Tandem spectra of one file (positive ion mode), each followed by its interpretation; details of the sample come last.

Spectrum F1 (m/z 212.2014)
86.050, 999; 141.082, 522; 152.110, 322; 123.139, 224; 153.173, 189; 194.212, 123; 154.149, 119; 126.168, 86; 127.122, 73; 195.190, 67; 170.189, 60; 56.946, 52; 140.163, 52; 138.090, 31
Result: Ion formula probably C13H26NO+. Some main peaks are unassigned, so the spectrum may be mixed. It comes off at 1973 s.

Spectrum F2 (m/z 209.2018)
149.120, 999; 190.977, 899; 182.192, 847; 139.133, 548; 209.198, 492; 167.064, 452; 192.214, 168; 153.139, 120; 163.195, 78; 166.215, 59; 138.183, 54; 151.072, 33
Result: Ion formula probably C13H25N2+. It comes off at 1972 s.

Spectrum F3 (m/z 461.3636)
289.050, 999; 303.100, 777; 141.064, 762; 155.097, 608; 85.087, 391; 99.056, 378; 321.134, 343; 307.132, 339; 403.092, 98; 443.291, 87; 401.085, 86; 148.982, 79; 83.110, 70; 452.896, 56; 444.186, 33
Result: Ion formula probably C29H49O4+. A better scan would help confirm this. Some main peaks are unassigned, so the spectrum may be mixed. It comes off at 1977 s.

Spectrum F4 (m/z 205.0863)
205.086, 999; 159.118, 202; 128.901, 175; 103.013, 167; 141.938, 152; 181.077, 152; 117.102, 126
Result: Ion formula probably C12H13O3+. A better scan would help confirm this. It comes off at 1982 s.

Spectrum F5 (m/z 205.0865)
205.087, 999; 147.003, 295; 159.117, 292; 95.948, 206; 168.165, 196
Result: Ion formula probably C12H13O3+. A better scan would help confirm this. It comes off at 2027 s.

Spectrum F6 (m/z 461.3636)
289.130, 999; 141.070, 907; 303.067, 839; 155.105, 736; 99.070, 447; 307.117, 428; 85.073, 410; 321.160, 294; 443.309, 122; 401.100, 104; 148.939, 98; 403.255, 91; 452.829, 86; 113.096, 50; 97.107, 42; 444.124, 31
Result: Ion formula probably C29H49O4+. A better scan would help confirm this. Some main peaks are unassigned, so the spectrum may be mixed. It comes off at 1954 s.

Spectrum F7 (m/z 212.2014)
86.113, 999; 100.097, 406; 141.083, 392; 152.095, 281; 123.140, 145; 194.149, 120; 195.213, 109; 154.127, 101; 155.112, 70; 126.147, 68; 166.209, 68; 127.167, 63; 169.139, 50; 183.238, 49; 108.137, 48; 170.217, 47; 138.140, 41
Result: Ion formula probably C13H26NO+. Some main peaks are unassigned, so the spectrum may be mixed. It comes off at 1996 s.

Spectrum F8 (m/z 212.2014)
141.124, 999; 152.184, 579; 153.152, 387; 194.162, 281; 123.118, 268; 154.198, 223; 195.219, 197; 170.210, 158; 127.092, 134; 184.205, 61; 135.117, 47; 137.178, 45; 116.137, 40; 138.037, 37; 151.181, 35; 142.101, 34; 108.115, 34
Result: Ion formula probably C13H26NO+. A better scan would help confirm this. Some main peaks are unassigned, so the spectrum may be mixed. It comes off at 2008 s.

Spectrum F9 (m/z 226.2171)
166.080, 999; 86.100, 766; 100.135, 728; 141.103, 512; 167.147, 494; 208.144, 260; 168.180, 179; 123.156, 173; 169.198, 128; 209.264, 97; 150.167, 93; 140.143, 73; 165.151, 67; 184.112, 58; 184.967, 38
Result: Ion formula probably C14H28NO+. A better scan would help confirm this. Some main peaks are unassigned, so the spectrum may be mixed. It comes off at 2010 s.

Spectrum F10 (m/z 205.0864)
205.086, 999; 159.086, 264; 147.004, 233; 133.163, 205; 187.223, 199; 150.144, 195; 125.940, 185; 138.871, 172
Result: Ion formula probably C12H13O3+. A better scan would help confirm this. It comes off at 2016 s.

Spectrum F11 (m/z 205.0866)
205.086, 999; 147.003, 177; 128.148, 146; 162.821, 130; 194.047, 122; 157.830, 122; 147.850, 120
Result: Ion formula probably C12H13O3+. A better scan would help confirm this. It comes off at 2005 s.

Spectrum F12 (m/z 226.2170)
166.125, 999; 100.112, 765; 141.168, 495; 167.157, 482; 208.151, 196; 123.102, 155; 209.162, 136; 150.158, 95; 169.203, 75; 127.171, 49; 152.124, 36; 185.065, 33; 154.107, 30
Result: Ion formula probably C14H28NO+. A better scan would help confirm this. Some main peaks are unassigned, so the spectrum may be mixed. It comes off at 1964 s.

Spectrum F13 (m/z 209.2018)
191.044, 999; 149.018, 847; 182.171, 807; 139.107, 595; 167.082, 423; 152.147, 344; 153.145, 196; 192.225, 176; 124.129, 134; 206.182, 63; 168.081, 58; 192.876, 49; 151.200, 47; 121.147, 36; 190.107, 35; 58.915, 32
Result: Likely siloxane background ion. A better scan would help confirm this. It comes off at 2030 s.

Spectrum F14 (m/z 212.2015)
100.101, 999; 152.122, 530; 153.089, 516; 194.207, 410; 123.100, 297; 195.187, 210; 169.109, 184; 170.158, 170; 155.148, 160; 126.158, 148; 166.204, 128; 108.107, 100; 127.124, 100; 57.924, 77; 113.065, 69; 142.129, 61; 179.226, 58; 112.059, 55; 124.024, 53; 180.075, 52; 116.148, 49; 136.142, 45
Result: Ion formula probably C13H26NO+. Some main peaks are unassigned, so the spectrum may be mixed. It comes off at 2031 s.

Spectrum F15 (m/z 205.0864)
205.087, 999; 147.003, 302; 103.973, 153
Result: Ion formula probably C12H13O3+. A better scan would help confirm this. It comes off at 1993 s.

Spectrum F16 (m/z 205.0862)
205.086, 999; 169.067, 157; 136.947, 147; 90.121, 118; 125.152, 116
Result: Ion formula probably C12H13O3+. A better scan would help confirm this. It comes off at 1959 s.

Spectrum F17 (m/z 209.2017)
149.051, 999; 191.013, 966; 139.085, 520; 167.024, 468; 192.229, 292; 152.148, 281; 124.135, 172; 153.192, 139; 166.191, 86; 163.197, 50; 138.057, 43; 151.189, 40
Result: Likely siloxane background ion. A better scan would help confirm this. It comes off at 2018 s.

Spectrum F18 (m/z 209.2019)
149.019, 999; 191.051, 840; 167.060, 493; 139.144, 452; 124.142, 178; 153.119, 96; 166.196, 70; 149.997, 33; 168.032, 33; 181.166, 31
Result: Ion formula probably C13H25N2+. A better scan would help confirm this. Some main peaks are unassigned, so the spectrum may be mixed. It comes off at 2007 s.

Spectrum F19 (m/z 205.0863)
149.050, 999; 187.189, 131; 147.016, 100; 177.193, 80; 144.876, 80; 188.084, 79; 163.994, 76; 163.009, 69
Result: Likely siloxane background ion. A better scan would help confirm this. It comes off at 1983 s.

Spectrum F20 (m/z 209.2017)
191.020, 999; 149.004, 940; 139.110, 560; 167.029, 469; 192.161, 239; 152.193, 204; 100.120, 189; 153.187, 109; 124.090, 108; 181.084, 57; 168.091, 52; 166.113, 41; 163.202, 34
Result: Ion formula probably C13H25N2+. A better scan would help confirm this. Some main peaks are unassigned, so the spectrum may be mixed. It comes off at 1949 s.

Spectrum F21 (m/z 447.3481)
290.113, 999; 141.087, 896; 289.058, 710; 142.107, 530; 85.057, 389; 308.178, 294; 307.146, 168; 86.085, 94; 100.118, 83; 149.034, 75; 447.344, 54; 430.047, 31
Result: Ion formula probably C28H47O4+. A better scan would help confirm this. Some main peaks are unassigned, so the spectrum may be mixed. It comes off at 2015 s.

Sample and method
Acquired on: LTQ Velos ETD
Run type: pooled QC
Method: LC-MS/MS lipidomics, positive mode
Study: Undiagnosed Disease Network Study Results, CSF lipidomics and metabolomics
